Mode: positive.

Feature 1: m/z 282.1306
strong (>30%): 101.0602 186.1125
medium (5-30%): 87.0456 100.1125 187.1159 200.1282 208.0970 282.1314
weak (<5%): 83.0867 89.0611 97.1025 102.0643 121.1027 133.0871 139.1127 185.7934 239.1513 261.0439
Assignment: Tentative composition C12H21NNaO5+. This ion alone may not settle the call. Elutes at 178 s.
Assigned peaks: m/z 282.1314 precursor | m/z 208.0970 C11H14NO3+ loss of CH7NaO2 | m/z 200.1282 C10H18NO3+ loss of C2H3NaO2 | m/z 186.1125 C9H16NO3+ loss of C3H5NaO2 | m/z 101.0602 C5H9O2+ | m/z 100.1125 C6H14N+

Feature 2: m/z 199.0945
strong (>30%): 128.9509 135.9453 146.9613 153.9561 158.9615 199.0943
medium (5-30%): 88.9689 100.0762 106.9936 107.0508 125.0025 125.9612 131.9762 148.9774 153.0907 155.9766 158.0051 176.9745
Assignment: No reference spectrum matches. No formula scored well. Losses from the precursor: CH2O2 to 153.0907. Elutes at 159 s.

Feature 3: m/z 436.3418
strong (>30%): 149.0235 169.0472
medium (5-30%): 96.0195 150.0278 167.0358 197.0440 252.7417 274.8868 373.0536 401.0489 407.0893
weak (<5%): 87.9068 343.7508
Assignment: Tentative composition C26H46NO4+. Elutes at 159 s.

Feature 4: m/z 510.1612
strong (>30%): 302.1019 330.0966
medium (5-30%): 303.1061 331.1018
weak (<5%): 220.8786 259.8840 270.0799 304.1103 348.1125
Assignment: Tentative composition C23H28NO12+. Elutes at 166 s.
Assigned peaks: m/z 330.0966 C14H18O9+• | m/z 302.1019 C13H18O8+•

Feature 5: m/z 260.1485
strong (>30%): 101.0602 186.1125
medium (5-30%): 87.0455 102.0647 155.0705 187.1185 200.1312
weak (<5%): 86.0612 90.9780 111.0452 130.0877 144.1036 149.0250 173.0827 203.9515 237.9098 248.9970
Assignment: Tentative composition C12H22NO5+. This ion alone may not settle the call. Elutes at 179 s.
Assigned peaks: m/z 186.1125 C9H16NO3+ loss of C3H6O2 | m/z 155.0705 C8H11O3+ | m/z 101.0602 C5H9O2+

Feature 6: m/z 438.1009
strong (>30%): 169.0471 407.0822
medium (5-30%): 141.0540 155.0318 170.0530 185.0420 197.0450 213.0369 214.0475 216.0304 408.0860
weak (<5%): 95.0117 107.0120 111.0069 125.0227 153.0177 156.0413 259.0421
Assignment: Likely formula C17H21NO11 ([M+Na]+, ion C17H21NNaO11+). This ion alone may not settle the call. Elutes at 170 s.
Assigned peaks: m/z 407.0822 C16H18NNaO10+• | m/z 216.0304 C11H6NO4+ | m/z 214.0475 C10H9NNaO3+ | m/z 213.0369 C7H10NaO6+ | m/z 197.0450 C9H9O5+ | m/z 185.0420 C6H10NaO5+ | m/z 169.0471 C6H10NaO4+ | m/z 155.0318 C5H8NaO4+

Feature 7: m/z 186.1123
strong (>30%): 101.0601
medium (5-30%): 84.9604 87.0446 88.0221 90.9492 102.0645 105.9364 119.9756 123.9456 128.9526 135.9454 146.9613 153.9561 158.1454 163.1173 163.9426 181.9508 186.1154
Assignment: Tentative composition C9H16NO3+. Elutes at 177 s.
Assigned peaks: m/z 186.1154 precursor | m/z 101.0601 C5H9O2+ loss of C4H7NO | m/z 87.0446 C4H7O2+ loss of C5H9NO

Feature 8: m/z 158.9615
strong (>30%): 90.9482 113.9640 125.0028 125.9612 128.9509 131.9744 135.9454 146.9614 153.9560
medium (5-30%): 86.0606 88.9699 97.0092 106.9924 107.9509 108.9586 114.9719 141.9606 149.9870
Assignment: Reads as inorganic or metal-containing ion. Elutes at 174 s.

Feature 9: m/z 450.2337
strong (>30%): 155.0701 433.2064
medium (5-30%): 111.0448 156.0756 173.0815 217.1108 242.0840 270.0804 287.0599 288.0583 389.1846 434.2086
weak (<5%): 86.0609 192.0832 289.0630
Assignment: [M+NH4]+ of C20H32O10, probably 1,4,7,14,17,20-hexaoxacyclohexacosane-8,13,21,26-tetrone, O=C1CCCCC(=O)OCCOCCOC(=O)CCCCC(=O)OCCOCCO1. Elutes at 167 s.

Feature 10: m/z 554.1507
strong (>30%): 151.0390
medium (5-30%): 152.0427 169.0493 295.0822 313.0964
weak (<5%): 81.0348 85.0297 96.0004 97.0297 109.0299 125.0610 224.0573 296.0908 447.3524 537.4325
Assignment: Tentative composition C24H28NO14+. Elutes at 159 s.
Assigned peaks: m/z 295.0822 C14H15O7+ | m/z 169.0493 C8H9O4+ | m/z 151.0390 C8H7O3+

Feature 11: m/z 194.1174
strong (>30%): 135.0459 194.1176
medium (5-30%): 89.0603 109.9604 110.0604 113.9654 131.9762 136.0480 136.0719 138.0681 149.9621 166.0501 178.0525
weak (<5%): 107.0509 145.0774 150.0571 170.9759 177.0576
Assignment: Composition C11H16NO2+; not identified further. This scan alone may not settle the call. Elutes at 177 s.

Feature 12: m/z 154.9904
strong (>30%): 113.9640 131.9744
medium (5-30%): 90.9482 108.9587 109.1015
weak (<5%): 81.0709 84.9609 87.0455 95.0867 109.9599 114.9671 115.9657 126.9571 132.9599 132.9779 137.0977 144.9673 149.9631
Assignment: Reads as inorganic or metal-containing ion. Elutes at 167 s.

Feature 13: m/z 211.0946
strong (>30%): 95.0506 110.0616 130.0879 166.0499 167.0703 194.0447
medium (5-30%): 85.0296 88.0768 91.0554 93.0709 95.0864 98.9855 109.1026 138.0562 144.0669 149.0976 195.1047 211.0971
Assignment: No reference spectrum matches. No formula scored well. Fragments with one fitting formula: 95.0864 C7H11+. Elutes at 169 s.

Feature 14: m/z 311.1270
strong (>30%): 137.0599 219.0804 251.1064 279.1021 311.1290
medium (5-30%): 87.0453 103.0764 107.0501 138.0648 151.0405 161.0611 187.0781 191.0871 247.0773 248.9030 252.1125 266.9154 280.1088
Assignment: Composition C19H19O4+; not identified further. This scan alone may not settle the call. Elutes at 161 s.
Assigned peaks: m/z 311.1290 precursor | m/z 279.1021 C18H15O3+ loss of CH4O | m/z 247.0773 C17H11O2+ loss of C2H8O2 | m/z 219.0804 C16H11O+ loss of C3H8O3 | m/z 191.0871 C15H11+ | m/z 161.0611 C10H9O2+ | m/z 151.0405 C8H7O3+ | m/z 137.0599 C8H9O2+ | m/z 107.0501 C7H7O+ | m/z 103.0764 C5H11O2+ | m/z 87.0453 C4H7O2+

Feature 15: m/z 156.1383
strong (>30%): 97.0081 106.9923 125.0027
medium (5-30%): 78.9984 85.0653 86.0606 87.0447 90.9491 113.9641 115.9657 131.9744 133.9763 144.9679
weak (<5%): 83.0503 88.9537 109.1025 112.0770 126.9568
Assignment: Composition C9H18NO+; not identified further. May be an in-source fragment. Elutes at 175 s.

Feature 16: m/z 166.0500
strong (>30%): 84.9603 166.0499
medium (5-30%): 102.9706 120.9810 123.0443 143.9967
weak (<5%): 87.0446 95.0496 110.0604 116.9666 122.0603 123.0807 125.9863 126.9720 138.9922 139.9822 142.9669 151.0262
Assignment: Tentative composition C8H8NO3+. May be an in-source fragment. Some main peaks are unassigned, so the spectrum may be mixed. Elutes at 165 s.

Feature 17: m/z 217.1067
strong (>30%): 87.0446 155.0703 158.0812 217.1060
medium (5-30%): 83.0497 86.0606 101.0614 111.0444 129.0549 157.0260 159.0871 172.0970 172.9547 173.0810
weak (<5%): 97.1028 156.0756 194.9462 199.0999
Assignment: Composition C10H17O5+; not identified further. May be an in-source fragment. Elutes at 181 s.

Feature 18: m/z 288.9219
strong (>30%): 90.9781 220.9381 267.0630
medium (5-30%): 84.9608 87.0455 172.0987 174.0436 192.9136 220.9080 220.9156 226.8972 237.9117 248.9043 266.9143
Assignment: Reads as inorganic or metal-containing ion. Elutes at 185 s.

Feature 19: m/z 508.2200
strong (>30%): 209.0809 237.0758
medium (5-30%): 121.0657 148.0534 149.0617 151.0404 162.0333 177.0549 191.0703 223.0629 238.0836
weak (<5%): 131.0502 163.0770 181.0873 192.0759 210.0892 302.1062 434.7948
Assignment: Likely formula C25H30O10 ([M+NH4]+, ion C25H34NO10+). Elutes at 175 s.
Assigned peaks: m/z 238.0836 C12H14O5+• | m/z 237.0758 C12H13O5+ | m/z 209.0809 C11H13O4+ | m/z 191.0703 C11H11O3+ | m/z 181.0873 C10H13O3+ | m/z 177.0549 C10H9O3+ | m/z 151.0404 C8H7O3+ | m/z 121.0657 C8H9O+

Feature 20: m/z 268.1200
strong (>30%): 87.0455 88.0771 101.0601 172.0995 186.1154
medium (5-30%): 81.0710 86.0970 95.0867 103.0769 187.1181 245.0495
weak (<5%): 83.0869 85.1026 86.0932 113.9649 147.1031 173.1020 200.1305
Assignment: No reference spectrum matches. No formula scored well. Fragments with one fitting formula: 101.0601 C5H9O2+, 86.0970 C5H12N+. Elutes at 179 s.

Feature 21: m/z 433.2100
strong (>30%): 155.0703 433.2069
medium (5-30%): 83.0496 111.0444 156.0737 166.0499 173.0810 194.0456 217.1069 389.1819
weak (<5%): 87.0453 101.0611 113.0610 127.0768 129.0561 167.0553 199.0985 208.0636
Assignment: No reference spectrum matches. No formula scored well. Fragments with one fitting formula: 111.0444 C6H7O2+, 83.0496 C5H7O+. Elutes at 168 s.

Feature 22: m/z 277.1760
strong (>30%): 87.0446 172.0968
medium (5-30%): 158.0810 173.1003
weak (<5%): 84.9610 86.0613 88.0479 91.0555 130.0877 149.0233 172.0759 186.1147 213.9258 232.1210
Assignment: Tentative composition C12H25N2O5+. Elutes at 166 s.
Assigned peaks: m/z 172.0968 C8H14NO3+ | m/z 158.0810 C7H12NO3+ | m/z 149.0233 C8H5O3+ | m/z 87.0446 C4H7O2+

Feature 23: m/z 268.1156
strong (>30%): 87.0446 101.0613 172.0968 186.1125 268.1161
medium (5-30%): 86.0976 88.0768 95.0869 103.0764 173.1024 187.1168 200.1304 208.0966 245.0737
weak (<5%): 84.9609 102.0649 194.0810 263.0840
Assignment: Likely formula C11H19NO5 ([M+Na]+, ion C11H19NNaO5+). Likely class: Carboxylic acids and derivatives. This ion alone may not settle the call. Elutes at 172 s.
Assigned peaks: m/z 268.1161 precursor | m/z 208.0966 C11H14NO3+ loss of H5NaO2 | m/z 186.1125 C9H16NO3+ loss of C2H3NaO2 | m/z 172.0968 C8H14NO3+ loss of C3H5NaO2 | m/z 103.0764 C5H11O2+ | m/z 95.0869 C7H11+ | m/z 88.0768 C4H10NO+ | m/z 87.0446 C4H7O2+ | m/z 86.0976 C5H12N+

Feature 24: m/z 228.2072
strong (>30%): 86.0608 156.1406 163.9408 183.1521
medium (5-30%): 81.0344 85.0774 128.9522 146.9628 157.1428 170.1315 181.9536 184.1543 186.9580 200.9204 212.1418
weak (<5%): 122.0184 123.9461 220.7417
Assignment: Tentative composition C12H26N3O+. This scan alone may not settle the call. Some main peaks are unassigned, so the spectrum may be mixed. Elutes at 180 s.

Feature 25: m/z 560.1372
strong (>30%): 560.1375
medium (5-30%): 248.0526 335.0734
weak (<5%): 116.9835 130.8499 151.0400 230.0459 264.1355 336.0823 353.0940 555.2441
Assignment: Tentative composition C24H27NNaO13+. Elutes at 173 s.
Assigned peaks: m/z 560.1375 precursor | m/z 336.0823 C14H17NaO8+• | m/z 264.1355 C15H20O4+• | m/z 248.0526 C9H12O8+• | m/z 230.0459 C12H8NO4+ | m/z 151.0400 C8H7O3+
Candidates for C24H27NO13 [M+Na]+, with the chance of each: COc1cc(C(=O)OCC2OC(OC3OC=C(C(=O)O)C4CC=C(C(N)=O)C34)C(O)C(O)C2O)ccc1O (in silico): 0.12 | COc1cc(C(=O)OCC2OC(Oc3ccc(C(=O)NCC(=O)O)cc3OC)C(O)C(O)C2O)ccc1O (in silico): 0.03 | COc1cc(C(=O)OC2C(O)C(CO)OC(OC3OC=C(C(N)=O)C4CC=C(C(=O)O)C34)C2O)ccc1O (in silico): 0.03 | other: 0.82

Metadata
Organism or sample type: Zea mays
Mass spectrometer: Q-Exactive
Method: Q-Exactive LC-MS/MS
Study: 3D-Maize I
MassIVE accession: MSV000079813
